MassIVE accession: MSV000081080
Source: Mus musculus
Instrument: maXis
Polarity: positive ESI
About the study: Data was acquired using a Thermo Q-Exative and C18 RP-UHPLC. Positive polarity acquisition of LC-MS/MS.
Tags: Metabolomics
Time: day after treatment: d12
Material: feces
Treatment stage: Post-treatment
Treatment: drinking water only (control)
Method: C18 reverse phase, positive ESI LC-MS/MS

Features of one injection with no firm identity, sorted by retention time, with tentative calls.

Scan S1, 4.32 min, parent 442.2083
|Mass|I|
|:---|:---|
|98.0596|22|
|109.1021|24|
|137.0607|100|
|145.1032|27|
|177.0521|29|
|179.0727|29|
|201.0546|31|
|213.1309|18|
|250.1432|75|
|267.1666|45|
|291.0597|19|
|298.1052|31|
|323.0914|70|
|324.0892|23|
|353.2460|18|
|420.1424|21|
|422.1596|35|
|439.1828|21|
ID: By mass alone: 109.1021 C8H13+. No confident formula. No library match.

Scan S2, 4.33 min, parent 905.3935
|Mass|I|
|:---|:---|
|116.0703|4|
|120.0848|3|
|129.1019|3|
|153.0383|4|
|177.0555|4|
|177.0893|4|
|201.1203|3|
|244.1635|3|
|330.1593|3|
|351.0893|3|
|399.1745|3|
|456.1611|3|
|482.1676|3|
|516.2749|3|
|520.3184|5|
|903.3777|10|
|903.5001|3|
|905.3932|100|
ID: Tentative composition C49H54N8NaO8+. This scan alone may not settle the call.
Fragment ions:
  905.3932 C49H54N8NaO8+ precursor
  244.1635 C9H23N3NaO3+
  177.0555 C10H9O3+
  129.1019 C6H13N2O+
  116.0703 C5H10NO2+

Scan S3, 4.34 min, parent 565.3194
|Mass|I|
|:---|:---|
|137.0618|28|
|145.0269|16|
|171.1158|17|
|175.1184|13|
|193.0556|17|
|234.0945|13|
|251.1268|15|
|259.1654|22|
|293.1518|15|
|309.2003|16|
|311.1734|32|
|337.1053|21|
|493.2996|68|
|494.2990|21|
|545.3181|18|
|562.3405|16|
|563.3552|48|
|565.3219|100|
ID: No confident formula. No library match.

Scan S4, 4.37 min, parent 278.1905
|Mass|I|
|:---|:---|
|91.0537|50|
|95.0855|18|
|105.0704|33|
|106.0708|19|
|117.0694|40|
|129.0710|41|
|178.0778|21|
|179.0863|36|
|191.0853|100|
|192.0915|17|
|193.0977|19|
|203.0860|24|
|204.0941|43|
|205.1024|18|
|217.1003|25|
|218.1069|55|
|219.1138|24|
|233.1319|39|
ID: Composition C20H24N+; not identified further.

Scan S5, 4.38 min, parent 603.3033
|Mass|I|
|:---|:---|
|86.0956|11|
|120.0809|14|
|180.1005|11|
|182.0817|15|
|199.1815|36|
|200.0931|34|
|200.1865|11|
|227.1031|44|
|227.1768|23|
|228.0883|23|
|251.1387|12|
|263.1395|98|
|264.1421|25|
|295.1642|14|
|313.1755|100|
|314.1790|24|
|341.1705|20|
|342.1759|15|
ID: Tentative composition C30H43N4O9+.
Fragment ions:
  342.1759 C13H28NO9+
  341.1705 C16H25N2O6+
  313.1755 C15H25N2O5+
  295.1642 C15H23N2O4+
  263.1395 C14H19N2O3+
  251.1387 C13H19N2O3+
  228.0883 C10H14NO5+
  227.1768 C12H23N2O2+
  227.1031 C10H15N2O4+
  200.0931 C9H14NO4+
  199.1815 C11H23N2O+
  182.0817 C9H12NO3+
  120.0809 C8H10N+
  86.0956 C5H12N+

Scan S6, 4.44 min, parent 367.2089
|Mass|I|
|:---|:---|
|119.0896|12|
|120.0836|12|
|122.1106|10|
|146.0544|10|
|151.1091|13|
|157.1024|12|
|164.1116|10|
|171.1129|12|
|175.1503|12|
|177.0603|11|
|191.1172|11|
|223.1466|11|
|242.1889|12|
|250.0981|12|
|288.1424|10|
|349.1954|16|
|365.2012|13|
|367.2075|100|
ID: Tentative composition C18H32NaO6+.

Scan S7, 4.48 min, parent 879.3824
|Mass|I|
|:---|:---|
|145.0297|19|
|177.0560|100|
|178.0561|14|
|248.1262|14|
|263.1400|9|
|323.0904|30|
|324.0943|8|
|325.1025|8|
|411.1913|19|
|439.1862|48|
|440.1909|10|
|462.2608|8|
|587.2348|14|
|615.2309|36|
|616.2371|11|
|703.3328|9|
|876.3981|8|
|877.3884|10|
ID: Tentative composition C48H55N4O12+.
Fragment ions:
  263.1400 C14H19N2O3+
  177.0560 C10H9O3+
  145.0297 C9H5O2+

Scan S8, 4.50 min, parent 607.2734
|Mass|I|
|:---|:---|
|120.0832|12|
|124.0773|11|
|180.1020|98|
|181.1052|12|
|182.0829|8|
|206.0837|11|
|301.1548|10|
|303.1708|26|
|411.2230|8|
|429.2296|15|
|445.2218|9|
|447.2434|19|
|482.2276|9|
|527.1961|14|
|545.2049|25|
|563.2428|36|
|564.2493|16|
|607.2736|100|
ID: Tentative composition C30H40N4NaO8+. This ion alone may not settle the call.
Fragment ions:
  607.2736 C30H40N4NaO8+ precursor
  445.2218 C24H30N4NaO3+ (C6H10O5 lost)
  182.0829 C9H12NO3+
  180.1020 C10H14NO2+

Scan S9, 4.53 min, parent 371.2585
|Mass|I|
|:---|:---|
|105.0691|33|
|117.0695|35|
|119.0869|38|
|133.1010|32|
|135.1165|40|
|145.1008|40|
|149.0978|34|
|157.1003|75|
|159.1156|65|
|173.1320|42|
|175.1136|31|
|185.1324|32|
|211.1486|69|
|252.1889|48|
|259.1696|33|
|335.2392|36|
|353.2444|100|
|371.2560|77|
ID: C24H35O3+; most likely C24H38O5 as [M+H-2H2O]+. No structure assigned.

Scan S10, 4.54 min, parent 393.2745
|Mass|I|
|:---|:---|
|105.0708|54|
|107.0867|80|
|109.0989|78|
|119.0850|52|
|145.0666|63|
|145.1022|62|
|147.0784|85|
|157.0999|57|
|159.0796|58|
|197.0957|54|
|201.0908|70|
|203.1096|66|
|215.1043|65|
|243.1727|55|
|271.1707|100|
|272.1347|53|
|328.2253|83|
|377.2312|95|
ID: Tentative composition C22H37N2O4+. This scan alone may not settle the call.
Fragment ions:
  328.2253 C21H30NO2+ (CH7NO2 lost)
  243.1727 C17H23O+ (C5H14N2O3 lost)
  215.1043 C9H15N2O4+ (C13H22 lost)
  201.0908 C13H13O2+ (C9H24N2O2 lost)
  197.0957 C14H13O+ (C8H24N2O3 lost)
  159.0796 C11H11O+
  145.1022 C11H13+
  119.0850 C9H11+
  107.0867 C8H11+
  105.0708 C8H9+

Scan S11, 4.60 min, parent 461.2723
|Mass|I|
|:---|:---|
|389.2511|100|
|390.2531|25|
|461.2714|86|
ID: C21H42NaO9+; most likely C21H42O9 as [M+Na]+. No structure assigned.
Chance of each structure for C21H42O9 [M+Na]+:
  0.24 CC(O)COC(C)COC(C)COC(C)COC(C)COC(C)COCCC(=O)O
  0.11 CC(O)COC(C)COC(C)COC(C)COC(C)COC(C)COC(C)C(=O)O (in silico)
  0.65 not listed

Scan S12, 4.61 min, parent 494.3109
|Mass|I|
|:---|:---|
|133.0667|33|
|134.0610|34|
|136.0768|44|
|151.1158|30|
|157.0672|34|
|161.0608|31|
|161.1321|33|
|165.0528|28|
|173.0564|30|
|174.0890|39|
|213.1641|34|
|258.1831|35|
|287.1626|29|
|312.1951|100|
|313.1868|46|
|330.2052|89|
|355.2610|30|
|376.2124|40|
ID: Tentative composition C27H44NO7+.
Fragment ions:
  376.2124 C21H30NO5+ (C6H14O2 lost)
  355.2610 C24H35O2+ (C3H9NO5 lost)
  330.2052 C20H28NO3+ (C7H16O4 lost)
  287.1626 C18H23O3+
  213.1641 C16H21+
  161.1321 C12H17+
  161.0608 C10H9O2+
  136.0768 C8H10NO+
  134.0610 C8H8NO+

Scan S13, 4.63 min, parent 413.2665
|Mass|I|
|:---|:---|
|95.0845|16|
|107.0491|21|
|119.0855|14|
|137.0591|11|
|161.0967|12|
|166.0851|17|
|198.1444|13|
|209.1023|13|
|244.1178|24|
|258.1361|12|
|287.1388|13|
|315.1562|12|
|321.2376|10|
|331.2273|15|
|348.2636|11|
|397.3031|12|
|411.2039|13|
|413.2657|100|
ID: Tentative composition C24H38NaO4+. This scan alone may not settle the call.

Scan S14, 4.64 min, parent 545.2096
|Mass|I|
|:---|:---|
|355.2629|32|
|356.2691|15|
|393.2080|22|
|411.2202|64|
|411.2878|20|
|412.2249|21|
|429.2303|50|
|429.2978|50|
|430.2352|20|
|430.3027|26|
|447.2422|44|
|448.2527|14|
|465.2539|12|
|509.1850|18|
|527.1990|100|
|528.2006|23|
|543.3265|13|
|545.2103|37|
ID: Losses from the precursor: H2O to 527.1990, SO3 to 465.2539. No confident formula. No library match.

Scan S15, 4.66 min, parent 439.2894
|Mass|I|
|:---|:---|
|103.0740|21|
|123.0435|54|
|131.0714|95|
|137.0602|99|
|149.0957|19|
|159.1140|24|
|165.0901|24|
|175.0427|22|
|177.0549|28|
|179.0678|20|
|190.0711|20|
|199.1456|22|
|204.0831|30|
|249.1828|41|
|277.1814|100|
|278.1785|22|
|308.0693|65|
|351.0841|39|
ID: Tentative composition C21H43O9+. This ion alone may not settle the call. Much of the strong signal is not assigned to this ion.

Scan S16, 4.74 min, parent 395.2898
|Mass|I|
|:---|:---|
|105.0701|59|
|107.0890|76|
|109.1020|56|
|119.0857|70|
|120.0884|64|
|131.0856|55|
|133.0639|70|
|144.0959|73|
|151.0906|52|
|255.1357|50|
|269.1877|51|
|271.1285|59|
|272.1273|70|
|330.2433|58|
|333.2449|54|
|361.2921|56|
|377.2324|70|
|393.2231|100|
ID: Tentative composition C22H39N2O4+. The call may need more than this one scan.

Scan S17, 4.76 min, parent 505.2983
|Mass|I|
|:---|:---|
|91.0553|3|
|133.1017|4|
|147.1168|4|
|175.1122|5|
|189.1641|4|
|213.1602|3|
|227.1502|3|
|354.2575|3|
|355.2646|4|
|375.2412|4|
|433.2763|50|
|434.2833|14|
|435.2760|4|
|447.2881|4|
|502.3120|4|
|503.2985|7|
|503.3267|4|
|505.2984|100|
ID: By mass alone: 147.1168 C11H15+, 133.1017 C10H13+, 91.0553 C7H7+. No confident formula. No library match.

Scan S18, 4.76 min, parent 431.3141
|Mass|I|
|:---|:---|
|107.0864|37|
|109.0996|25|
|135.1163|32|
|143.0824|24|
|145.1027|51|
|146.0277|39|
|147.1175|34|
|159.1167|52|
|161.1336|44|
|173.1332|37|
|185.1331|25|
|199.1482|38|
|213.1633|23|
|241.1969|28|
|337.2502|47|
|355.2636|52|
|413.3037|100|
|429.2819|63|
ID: [M+H-2H2O]+ of C27H46O6; a weak lead is CC(CCC(=O)OCCCO)C1CCC2C3C(O)CC4CC(O)CCC4(C)C3CC(O)C12C or something close to it. Likely class: Steroids and steroid derivatives.
Chance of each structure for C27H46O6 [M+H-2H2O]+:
  0.25 CC(CCC(=O)OCCCO)C1CCC2C3C(O)CC4CC(O)CCC4(C)C3CC(O)C12C
  0.16 CC(CCC(=O)OCCCO)C1CCC2C3C(O)C(O)C4CC(O)CCC4(C)C3CCC12C
  0.06 COCCOC(=O)CCC(C)C1CCC2C3C(O)CC4CC(O)CCC4(C)C3CC(O)C12C
  0.53 not listed
Fragment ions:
  413.3037 C27H41O3+ (H2O lost)
  355.2636 C24H35O2+ (C3H8O2 lost)
  337.2502 C24H33O+ (C3H10O3 lost)
  241.1969 C18H25+ (C9H18O4 lost)
  213.1633 C16H21+
  199.1482 C15H19+
  185.1331 C14H17+
  173.1332 C13H17+
  161.1336 C12H17+
  159.1167 C12H15+
  147.1175 C11H15+
  145.1027 C11H13+
  135.1163 C10H15+
  107.0864 C8H11+

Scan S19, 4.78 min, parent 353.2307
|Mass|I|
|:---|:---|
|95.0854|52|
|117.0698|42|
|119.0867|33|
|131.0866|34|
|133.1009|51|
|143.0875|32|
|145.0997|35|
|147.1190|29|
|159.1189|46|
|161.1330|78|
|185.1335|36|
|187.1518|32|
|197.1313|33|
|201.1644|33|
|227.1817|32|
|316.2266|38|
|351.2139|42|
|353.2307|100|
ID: Tentative composition C20H33O5+. This scan alone may not settle the call.

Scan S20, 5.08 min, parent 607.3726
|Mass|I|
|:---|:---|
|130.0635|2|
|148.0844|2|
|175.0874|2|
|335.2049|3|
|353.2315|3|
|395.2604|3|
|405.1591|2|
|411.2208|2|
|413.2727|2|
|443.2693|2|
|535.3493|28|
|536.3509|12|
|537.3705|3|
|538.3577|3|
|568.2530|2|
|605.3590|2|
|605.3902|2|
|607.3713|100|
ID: Tentative composition C36H51N2O6+.
Chance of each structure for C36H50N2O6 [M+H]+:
  0.32 C=CC(=O)OCCCCCCCCCOc1ccc(N=Nc2ccc(OCCCCCCCCCOC(=O)C=C)cc2)cc1
  0.68 not listed
Fragment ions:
  607.3713 C36H51N2O6+ precursor
  537.3705 C33H49N2O4+ (C3H2O2 lost)
  535.3493 C33H47N2O4+ (C3H4O2 lost)
  443.2693 C29H35N2O2+ (C7H16O4 lost)
  395.2604 C26H35O3+
  353.2315 C20H33O5+
  175.0874 C10H11N2O+

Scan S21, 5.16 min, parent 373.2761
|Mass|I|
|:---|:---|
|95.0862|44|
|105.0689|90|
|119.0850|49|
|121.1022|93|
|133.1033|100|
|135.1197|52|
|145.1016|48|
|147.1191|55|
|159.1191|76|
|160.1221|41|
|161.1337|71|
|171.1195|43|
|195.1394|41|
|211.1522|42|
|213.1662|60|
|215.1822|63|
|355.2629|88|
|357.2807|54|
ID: Tentative composition C24H37O3+. Much of the strong signal is not assigned to this ion.

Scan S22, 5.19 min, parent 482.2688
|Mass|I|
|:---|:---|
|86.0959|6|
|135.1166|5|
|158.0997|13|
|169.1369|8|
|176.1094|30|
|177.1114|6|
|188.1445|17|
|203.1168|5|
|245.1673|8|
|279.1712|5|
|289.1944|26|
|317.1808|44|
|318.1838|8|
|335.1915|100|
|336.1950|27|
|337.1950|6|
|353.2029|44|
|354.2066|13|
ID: By mass alone: 86.0959 C5H12N+. Formula candidates: C24H40N3O5S+, score 0.09. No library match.

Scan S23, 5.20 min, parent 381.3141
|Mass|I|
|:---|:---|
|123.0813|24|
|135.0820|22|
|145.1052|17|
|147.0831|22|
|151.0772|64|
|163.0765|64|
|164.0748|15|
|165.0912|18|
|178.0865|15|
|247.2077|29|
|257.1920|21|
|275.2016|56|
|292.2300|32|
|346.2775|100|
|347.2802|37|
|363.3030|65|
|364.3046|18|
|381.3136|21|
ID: Tentative composition C22H41N2O3+. This scan alone may not settle the call.

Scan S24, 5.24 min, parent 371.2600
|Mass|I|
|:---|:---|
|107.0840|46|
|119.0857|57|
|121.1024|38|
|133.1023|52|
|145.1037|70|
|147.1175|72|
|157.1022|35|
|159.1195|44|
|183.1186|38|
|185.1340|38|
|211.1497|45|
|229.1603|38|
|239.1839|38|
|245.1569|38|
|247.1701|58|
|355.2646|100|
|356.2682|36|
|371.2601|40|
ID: C24H35O3+; most likely C24H38O5 as [M+H-2H2O]+. No structure assigned.
Fragment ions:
  371.2601 C24H35O3+ precursor
  247.1701 C16H23O2+ (C8H12O lost)
  229.1603 C16H21O+ (C8H14O2 lost)
  211.1497 C16H19+ (C8H16O3 lost)
  185.1340 C14H17+ (C10H18O3 lost)
  183.1186 C14H15+ (C10H20O3 lost)
  157.1022 C12H13+
  147.1175 C11H15+
  133.1023 C10H13+
  121.1024 C9H13+
  119.0857 C9H11+

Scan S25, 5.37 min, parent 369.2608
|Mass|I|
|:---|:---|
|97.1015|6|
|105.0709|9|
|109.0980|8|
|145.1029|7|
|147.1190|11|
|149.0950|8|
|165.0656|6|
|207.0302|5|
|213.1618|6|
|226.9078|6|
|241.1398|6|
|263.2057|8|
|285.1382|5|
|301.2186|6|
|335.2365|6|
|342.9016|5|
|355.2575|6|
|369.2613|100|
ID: Tentative composition C21H37O5+. This scan alone may not settle the call.
